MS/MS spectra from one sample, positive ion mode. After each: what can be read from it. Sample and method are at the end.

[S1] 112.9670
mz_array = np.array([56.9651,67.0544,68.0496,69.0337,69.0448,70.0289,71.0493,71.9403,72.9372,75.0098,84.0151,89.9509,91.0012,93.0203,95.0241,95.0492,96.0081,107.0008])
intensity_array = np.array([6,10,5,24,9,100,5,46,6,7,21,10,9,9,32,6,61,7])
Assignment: No annotation. Retention time: 15 s.

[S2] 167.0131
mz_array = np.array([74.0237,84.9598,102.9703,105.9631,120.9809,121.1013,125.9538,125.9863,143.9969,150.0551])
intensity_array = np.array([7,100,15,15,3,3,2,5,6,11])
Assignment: Reads as inorganic or metal-containing ion. Retention time: 15 s.

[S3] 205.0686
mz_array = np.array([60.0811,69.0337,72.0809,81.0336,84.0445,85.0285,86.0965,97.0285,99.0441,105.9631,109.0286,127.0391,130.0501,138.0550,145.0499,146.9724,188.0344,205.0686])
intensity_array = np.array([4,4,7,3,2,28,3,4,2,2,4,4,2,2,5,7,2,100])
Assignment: [M+Na]+ of C6H14O6; probably Mannitol, OCC(O)C(O)C(O)C(O)CO or a near isomer. Retention time: 15 s.
Annotated peaks: m/z 69.0337 C4H5O+ (C2H9NaO5 lost) | m/z 81.0336 C5H5O+ (CH9NaO5 lost) | m/z 85.0285 C4H5O2+ (C2H9NaO4 lost) | m/z 97.0285 C5H5O2+ (CH9NaO4 lost) | m/z 99.0441 C5H7O2+ (CH7NaO4 lost) | m/z 109.0286 C6H5O2+ (H9NaO4 lost) | m/z 127.0391 C6H7O3+ (H7NaO3 lost) | m/z 145.0499 C6H9O4+ (H5NaO2 lost) | m/z 205.0686 precursor
Chance of each structure for C6H14O6 [M+Na]+: Mannitol, OCC(O)C(O)C(O)C(O)CO, p=86% | none of these, p=14%

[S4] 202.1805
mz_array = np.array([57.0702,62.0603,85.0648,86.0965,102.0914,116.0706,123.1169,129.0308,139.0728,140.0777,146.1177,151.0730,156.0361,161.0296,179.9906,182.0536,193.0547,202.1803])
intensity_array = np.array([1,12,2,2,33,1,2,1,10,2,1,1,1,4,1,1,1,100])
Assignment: Likely 4-Hydroxy-1-(2-hydroxyethyl)-2,2,6,6-tetramethylpiperidine, CC1(C)CC(O)CC(C)(C)N1CCO (C11H23NO2, [M+H]+). Retention time: 15 s.
Annotated peaks: m/z 62.0603 C2H8NO+ (C9H16O lost) | m/z 85.0648 C5H9O+ (C6H15NO lost) | m/z 86.0965 C5H12N+ (C6H12O2 lost) | m/z 102.0914 C5H12NO+ (C6H12O lost) | m/z 123.1169 C9H15+ (C2H9NO2 lost) | m/z 146.1177 C7H16NO2+ (C4H8 lost) | m/z 202.1803 precursor
Chance of each structure for C11H23NO2 [M+H]+: 4-Hydroxy-1-(2-hydroxyethyl)-2,2,6,6-tetramethylpiperidine, CC1(C)CC(O)CC(C)(C)N1CCO, p=74% | 1-(2-hydroxyethyl)-2,2,5,6-tetramethylpiperidin-4-ol, CC1C(O)CC(C)(C)N(CCO)C1C, p=4% | 1-(2-hydroxyethyl)-2,2,5,5-tetramethylpiperidin-4-ol, CC1(C)CN(CCO)C(C)(C)CC1O, p=4% | none of these, p=18%

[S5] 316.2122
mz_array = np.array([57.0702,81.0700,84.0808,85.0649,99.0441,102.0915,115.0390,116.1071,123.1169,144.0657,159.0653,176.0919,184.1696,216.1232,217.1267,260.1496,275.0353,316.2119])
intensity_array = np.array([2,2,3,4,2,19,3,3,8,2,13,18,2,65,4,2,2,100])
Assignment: Tentatively COC(=O)CCC(=O)OCCN1C(C)(C)CC(O)CC1(C)C (C16H29NO5, [M+H]+). Retention time: 16 s.
Annotated peaks: m/z 84.0808 C5H10N+ | m/z 85.0649 C5H9O+ | m/z 102.0915 C5H12NO+ | m/z 115.0390 C5H7O3+ | m/z 123.1169 C9H15+ (C7H15NO5 lost) | m/z 159.0653 C7H11O4+ (C9H19NO lost) | m/z 176.0919 C7H14NO4+ (C9H16O lost) | m/z 216.1232 C10H18NO4+ (C6H12O lost) | m/z 316.2119 precursor
Chance of each structure for C16H29NO5 [M+H]+: COC(=O)CCC(=O)OCCN1C(C)(C)CC(O)CC1(C)C, p=65% | C=C(CC(=O)OC)OOCCN1C(C)(C)CC(O)CC1(C)C, p=6% | COC(=O)CCC(=O)OCCN1C(C)(C)CCC(O)C1(C)C, p=3% | none of these, p=26%

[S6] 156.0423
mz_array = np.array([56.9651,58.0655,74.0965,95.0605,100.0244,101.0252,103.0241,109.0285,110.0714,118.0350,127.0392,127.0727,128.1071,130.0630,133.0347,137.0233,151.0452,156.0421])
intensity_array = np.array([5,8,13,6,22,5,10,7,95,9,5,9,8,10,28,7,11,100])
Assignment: Best ion formula, uncertain: C3H11NO4P+. The call may need more than this one scan. Some main peaks are unassigned, so the spectrum may be mixed. Retention time: 16 s.

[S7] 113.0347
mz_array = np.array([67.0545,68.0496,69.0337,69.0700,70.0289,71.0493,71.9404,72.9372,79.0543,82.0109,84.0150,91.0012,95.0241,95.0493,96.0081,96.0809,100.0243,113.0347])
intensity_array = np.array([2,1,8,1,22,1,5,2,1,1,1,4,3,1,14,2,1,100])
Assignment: Likely formula C4H4N2O2 ([M+H]+, ion C4H5N2O2+). A better scan would help confirm this. Retention time: 16 s.
Annotated peaks: m/z 70.0289 C3H4NO+ (HNCO lost) | m/z 95.0241 C4H3N2O+ (H2O lost) | m/z 96.0081 C4H2NO2+ (NH3 lost) | m/z 113.0347 precursor
Chance of each structure for C4H4N2O2 [M+H]+: Uracil, O=c1cc[nH]c(=O)[nH]1, p=24% | 4-iminooxazin-3-one, N=c1cco[nH]c1=O, p=5% | none of these, p=71%

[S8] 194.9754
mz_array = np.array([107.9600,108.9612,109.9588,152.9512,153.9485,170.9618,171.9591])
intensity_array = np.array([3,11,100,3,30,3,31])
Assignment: Reads as inorganic or metal-containing ion. Retention time: 17 s.

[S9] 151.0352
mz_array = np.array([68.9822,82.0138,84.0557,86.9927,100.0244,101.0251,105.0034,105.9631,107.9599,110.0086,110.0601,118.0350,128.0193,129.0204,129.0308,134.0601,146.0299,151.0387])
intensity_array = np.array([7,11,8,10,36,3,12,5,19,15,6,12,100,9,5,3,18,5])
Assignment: Likely magnesium adduct ion: MgC5H7N2O2+. Retention time: 17 s.

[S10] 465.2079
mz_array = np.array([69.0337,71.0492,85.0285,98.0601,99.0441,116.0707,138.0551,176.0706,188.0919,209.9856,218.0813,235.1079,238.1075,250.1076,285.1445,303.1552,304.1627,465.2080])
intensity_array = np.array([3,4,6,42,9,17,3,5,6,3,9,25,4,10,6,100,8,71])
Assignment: Tentatively COC1=C(NC(CCC(N)=O)COC2OC(CO)C(O)C(O)C2O)CC(O)(CO)CC1=O or a related isomer (C19H32N2O11, [M+H]+). Retention time: 17 s.
Annotated peaks: m/z 85.0285 C4H5O2+ | m/z 98.0601 C5H8NO+ | m/z 99.0441 C5H7O2+ | m/z 116.0707 C5H10NO2+ | m/z 176.0706 C10H10NO2+ | m/z 188.0919 C8H14NO4+ | m/z 218.0813 C12H12NO3+ | m/z 235.1079 C12H15N2O3+ | m/z 238.1075 C12H16NO4+ | m/z 250.1076 C13H16NO4+ | m/z 285.1445 C13H21N2O5+ (C6H12O6 lost) | m/z 303.1552 C13H23N2O6+ (C6H10O5 lost) | m/z 465.2080 precursor
Chance of each structure for C19H32N2O11 [M+H]+: COC1=C(NC(CCC(N)=O)COC2OC(CO)C(O)C(O)C2O)CC(O)(CO)CC1=O, p=26% | COC1=C(NC(CCC(N)=O)COC2C(CO)OC(O)C(O)C2O)CC(O)(CO)CC1=O, p=13% | none of these, p=61%

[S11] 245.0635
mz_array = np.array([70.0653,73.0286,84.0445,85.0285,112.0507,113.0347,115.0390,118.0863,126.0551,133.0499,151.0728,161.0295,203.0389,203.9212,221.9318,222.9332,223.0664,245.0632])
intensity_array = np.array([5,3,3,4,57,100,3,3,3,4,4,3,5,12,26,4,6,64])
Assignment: Low-mass fragments fit 113.0347 C4H5N2O2+, 112.0507 C4H6N3O+, 70.0653 C4H8N+. Retention time: 18 s.

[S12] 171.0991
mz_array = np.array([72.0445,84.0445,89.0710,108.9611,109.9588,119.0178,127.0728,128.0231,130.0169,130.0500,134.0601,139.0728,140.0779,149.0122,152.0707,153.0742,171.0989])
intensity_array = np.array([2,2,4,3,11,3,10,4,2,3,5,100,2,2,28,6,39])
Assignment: Likely 2-N-(methoxymethyl)-1,3,5-triazine-2,4,6-triamine, COCNc1nc(N)nc(N)n1 (C5H10N6O, [M+H]+). Retention time: 18 s.
Annotated peaks: m/z 89.0710 C3H9N2O+ (C2H2N4 lost) | m/z 171.0989 precursor
Chance of each structure for C5H10N6O [M+H]+: 2-N-(methoxymethyl)-1,3,5-triazine-2,4,6-triamine, COCNc1nc(N)nc(N)n1, p=72% | none of these, p=28%

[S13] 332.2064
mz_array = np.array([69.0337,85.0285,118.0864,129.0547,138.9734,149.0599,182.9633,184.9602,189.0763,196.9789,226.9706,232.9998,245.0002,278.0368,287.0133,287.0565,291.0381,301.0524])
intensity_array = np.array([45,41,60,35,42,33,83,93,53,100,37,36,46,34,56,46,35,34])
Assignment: Best ion formula, uncertain: C16H30NO6+. A better scan would help confirm this. Some main peaks are unassigned, so the spectrum may be mixed. Retention time: 20 s.

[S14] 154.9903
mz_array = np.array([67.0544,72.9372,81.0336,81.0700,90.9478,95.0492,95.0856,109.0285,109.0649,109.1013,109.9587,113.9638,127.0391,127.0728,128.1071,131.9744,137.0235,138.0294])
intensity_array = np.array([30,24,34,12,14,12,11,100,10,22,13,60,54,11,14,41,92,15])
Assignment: Likely iron adduct ion: FeC4H7N2O+. Retention time: 21 s.

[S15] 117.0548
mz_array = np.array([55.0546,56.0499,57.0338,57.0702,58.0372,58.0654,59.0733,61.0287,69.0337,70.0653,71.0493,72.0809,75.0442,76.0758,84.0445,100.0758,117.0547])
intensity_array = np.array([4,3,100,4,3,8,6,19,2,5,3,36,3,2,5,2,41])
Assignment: Likely formula C5H8O3 ([M+H]+, ion C5H9O3+). Retention time: 22 s.
Annotated peaks: m/z 57.0338 C3H5O+ (C2H4O2 lost) | m/z 61.0287 C2H5O2+ (C3H4O lost) | m/z 117.0547 precursor

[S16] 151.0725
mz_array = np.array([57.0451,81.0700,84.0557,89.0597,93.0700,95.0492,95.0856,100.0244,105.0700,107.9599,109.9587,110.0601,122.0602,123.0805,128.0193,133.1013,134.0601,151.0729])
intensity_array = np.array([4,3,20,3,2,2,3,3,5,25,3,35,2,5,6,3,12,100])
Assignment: Low-mass fragments fit 122.0602 C7H8NO+, 110.0601 C6H8NO+, 95.0856 C7H11+, 95.0492 C6H7O+, 89.0597 C4H9O2+, 84.0557 C3H6N3+, 81.0700 C6H9+, 57.0451 C2H5N2+. Retention time: 22 s.

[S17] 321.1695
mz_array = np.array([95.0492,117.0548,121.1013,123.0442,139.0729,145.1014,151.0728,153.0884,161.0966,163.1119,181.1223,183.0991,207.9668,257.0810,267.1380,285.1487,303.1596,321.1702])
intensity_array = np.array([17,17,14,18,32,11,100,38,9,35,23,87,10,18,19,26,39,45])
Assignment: Ion formula C18H25O5+; adduct and structure open. A better scan would help confirm this. Some main peaks are unassigned, so the spectrum may be mixed. Retention time: 22 s.

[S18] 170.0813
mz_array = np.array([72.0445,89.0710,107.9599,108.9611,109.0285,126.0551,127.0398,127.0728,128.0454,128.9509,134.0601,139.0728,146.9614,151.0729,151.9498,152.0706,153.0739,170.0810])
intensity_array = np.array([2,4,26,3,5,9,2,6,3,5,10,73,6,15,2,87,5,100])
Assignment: Likely formula C8H11NO3 ([M+H]+, ion C8H12NO3+). Retention time: 23 s.

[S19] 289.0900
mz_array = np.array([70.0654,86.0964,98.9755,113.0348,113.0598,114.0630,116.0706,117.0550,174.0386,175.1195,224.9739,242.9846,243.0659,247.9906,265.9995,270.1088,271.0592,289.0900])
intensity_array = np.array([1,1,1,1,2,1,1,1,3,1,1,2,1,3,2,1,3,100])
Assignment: Best ion formula, uncertain: C15H14NO5+. What was isolated is the M+1 isotope of that ion. Retention time: 23 s.

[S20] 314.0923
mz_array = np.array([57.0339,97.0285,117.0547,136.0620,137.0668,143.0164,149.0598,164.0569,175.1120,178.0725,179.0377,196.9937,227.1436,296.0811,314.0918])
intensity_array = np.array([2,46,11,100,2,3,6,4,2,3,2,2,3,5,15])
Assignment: Likely 5'-Deoxy-5'-(methylsulfinyl)adenosine, C[S+]([O-])CC1OC(n2cnc3c(N)ncnc32)C(O)C1O (C11H15N5O4S, [M+H]+). Retention time: 23 s.
Annotated peaks: m/z 97.0285 C5H5O2+ | m/z 117.0547 C5H9O3+ (C6H7N5OS lost) | m/z 136.0620 C5H6N5+ protonated adenine | m/z 164.0569 C6H6N5O+ (C5H10O3S lost) | m/z 296.0811 C11H14N5O3S+ (H2O lost) | m/z 314.0918 precursor
Chance of each structure for C11H15N5O4S [M+H]+: 5'-Deoxy-5'-(methylsulfinyl)adenosine, C[S+]([O-])CC1OC(n2cnc3c(N)ncnc32)C(O)C1O, p=71% | none of these, p=29%

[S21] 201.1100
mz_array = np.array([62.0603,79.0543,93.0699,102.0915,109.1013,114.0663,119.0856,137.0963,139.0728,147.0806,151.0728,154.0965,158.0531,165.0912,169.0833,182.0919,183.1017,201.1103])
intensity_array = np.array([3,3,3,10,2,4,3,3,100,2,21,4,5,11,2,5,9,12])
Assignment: Likely formula C6H12N6O2 ([M+H]+, ion C6H13N6O2+). Retention time: 23 s.
Annotated peaks: m/z 114.0663 C4H8N3O+ (C2H5N3O lost) | m/z 201.1103 precursor
Chance of each structure for C6H12N6O2 [M+H]+: COCNc1nc(N)nc(NCO)n1, p=24% | none of these, p=76%

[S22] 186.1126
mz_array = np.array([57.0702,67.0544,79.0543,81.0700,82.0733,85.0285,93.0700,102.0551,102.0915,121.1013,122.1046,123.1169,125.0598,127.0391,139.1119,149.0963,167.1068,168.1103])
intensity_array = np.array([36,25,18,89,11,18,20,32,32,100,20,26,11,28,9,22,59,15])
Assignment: Likely formula C9H15NO3 ([M+H]+, ion C9H16NO3+). A better scan would help confirm this. Retention time: 23 s.
Annotated peaks: m/z 57.0702 C4H9+ (C5H7NO3 lost) | m/z 67.0544 C5H7+ (C4H9NO3 lost) | m/z 79.0543 C6H7+ (C3H9NO3 lost) | m/z 81.0700 C6H9+ (C3H7NO3 lost) | m/z 85.0285 C4H5O2+ (C5H11NO lost) | m/z 93.0700 C7H9+ (C2H7NO3 lost) | m/z 102.0551 C4H8NO2+ (C5H8O lost) | m/z 102.0915 C5H12NO+ (C4H4O2 lost) | m/z 125.0598 C7H9O2+ (C2H7NO lost) | m/z 127.0391 C6H7O3+ (C3H9N lost)
Chance of each structure for C9H15NO3 [M+H]+: CC(=O)CC(=O)NC(=O)CC(C)C (in silico), p=6% | 2-methyl-N-(3-oxobutanoyl)butanamide, CCC(C)C(=O)NC(=O)CC(C)=O, p=5% | N-(3-oxobutanoyl)pentanamide, CCCCC(=O)NC(=O)CC(C)=O, p=4% | none of these, p=85%

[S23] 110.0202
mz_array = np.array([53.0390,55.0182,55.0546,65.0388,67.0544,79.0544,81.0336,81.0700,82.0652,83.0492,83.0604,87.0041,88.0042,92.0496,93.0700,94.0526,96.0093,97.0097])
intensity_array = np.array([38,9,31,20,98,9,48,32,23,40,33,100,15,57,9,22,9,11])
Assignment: Low-mass fragments fit 65.0388 C5H5+, 55.0182 C3H3O+. Retention time: 24 s.

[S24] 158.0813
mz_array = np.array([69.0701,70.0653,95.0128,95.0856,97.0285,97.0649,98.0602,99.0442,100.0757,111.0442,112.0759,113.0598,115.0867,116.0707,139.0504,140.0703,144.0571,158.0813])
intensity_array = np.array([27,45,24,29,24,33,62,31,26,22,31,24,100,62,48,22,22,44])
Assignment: Likely formula C7H11NO3 ([M+H]+, ion C7H12NO3+). Retention time: 24 s.
Annotated peaks: m/z 69.0701 C5H9+ (C2H3NO3 lost) | m/z 70.0653 C4H8N+ (C3H4O3 lost) | m/z 95.0128 C5H3O2+ (C2H9NO lost) | m/z 97.0285 C5H5O2+ (C2H7NO lost) | m/z 97.0649 C6H9O+ (CH3NO2 lost) | m/z 98.0602 C5H8NO+ (C2H4O2 lost) | m/z 99.0442 C5H7O2+ (C2H5NO lost) | m/z 100.0757 C5H10NO+ (C2H2O2 lost) | m/z 111.0442 C6H7O2+ (CH5NO lost) | m/z 112.0759 C6H10NO+ (CH2O2 lost) | m/z 113.0598 C6H9O2+ (CH3NO lost) | m/z 116.0707 C5H10NO2+ (C2H2O lost) | m/z 140.0703 C7H10NO2+ (H2O lost) | m/z 158.0813 precursor
Chance of each structure for C7H11NO3 [M+H]+: Paramethadione, CCC1(C)OC(=O)N(C)C1=O, p=6% | N-acetylproline, CC(=O)N1CCCC1C(=O)O, p=4% | none of these, p=90%

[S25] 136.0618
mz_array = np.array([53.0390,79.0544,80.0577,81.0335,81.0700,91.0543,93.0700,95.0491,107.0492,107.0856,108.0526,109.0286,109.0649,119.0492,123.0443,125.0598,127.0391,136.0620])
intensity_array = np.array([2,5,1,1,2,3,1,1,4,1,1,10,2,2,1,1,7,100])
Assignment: Best ion formula, uncertain: C5H6N5+. Retention time: 26 s.

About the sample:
Species: Alternaria
Acquired on: Q Exactive
Material: fungal culture extract
Extract: ethyl acetate
Method: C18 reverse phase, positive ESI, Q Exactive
Time: 3 weeks
Title: Chemical and Genetic Fungal Diversity
Accession: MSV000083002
